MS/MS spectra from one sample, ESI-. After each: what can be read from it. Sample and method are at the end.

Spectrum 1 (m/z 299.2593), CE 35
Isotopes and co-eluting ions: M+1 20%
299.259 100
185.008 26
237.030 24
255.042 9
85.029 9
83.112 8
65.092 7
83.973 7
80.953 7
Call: Ion formula probably C18H35O3-. It comes off at 11.1 min.

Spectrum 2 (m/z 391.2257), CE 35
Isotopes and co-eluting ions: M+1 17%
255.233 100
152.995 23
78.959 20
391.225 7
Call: Tentatively CPA(16:0/0:0), CCCCCCCCCCCCCCCC(=O)OCC1COP(=O)(O)O1 or a related isomer (C19H37O6P, [M-H]-). Confidence 0.63. It comes off at 11.1 min.
Possible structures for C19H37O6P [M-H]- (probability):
- CPA(16:0/0:0), CCCCCCCCCCCCCCCC(=O)OCC1COP(=O)(O)O1: 0.63
- other: 0.37
Peaks:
- m/z 78.959 O3P-
- m/z 152.995 C3H6O5P-
- m/z 255.233 C16H31O2-
- m/z 391.225 C19H36O6P- precursor

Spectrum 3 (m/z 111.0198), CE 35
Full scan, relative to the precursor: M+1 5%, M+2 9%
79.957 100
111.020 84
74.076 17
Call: Likely inorganic or metal-containing ion. This scan alone may not settle the call. Confidence 0.78. It comes off at 11.1 min.

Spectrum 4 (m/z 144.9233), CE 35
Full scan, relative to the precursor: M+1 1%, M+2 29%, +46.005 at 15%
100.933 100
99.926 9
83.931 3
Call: Likely inorganic or metal-containing ion. Confidence 0.80. It comes off at 11.1 min.

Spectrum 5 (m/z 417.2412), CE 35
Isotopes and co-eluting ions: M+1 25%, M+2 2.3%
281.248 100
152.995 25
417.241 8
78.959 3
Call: Tentatively CPA(18:1(9Z)/0:0), CCCCCCCCC=CCCCCCCCC(=O)OCC1COP(=O)(O)O1 or a related isomer (C21H39O6P, [M-H]-). Confidence 0.66. It comes off at 11.1 min.
Possible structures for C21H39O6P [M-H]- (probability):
- CPA(18:1(9Z)/0:0), CCCCCCCCC=CCCCCCCCC(=O)OCC1COP(=O)(O)O1: 0.66
- other: 0.34
Peaks:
- m/z 152.995 C3H6O5P-
- m/z 281.248 C18H33O2-
- m/z 417.241 C21H38O6P- precursor

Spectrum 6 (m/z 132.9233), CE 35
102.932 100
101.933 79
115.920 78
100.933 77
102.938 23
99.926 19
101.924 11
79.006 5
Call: Likely inorganic or metal-containing ion. Confidence 0.80. It comes off at 11.1 min.

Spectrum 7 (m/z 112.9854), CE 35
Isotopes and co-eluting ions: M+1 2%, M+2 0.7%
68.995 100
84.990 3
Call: Tentatively Trifluoroacetic acid, O=C(O)C(F)(F)F (C2HF3O2, [M-H]-). Confidence 0.60. It comes off at 11.1 min.
Possible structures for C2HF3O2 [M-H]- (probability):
- Trifluoroacetic acid, O=C(O)C(F)(F)F: 0.60
- other: 0.40
Peaks:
- m/z 68.995 CF3-

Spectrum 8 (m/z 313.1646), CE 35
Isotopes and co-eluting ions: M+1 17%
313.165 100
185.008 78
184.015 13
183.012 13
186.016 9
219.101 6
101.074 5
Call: Ion formula probably C17H27O3S-. What was isolated is the M+2 isotope of that ion. It comes off at 11.1 min.

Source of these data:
Source: Homo sapiens
Instrument: Thermo Fusion Tribrid Orbitrap
Clinical group: non-IBD control
Material: colon biopsy
Treatment: none (non-IBD control)
Run details: factor: Control; sample source: Biopsy; chromatography: Reversed phase; ACQUITY UPLC CSH C18 (100 x 1 mm, 1.7 um)
Project: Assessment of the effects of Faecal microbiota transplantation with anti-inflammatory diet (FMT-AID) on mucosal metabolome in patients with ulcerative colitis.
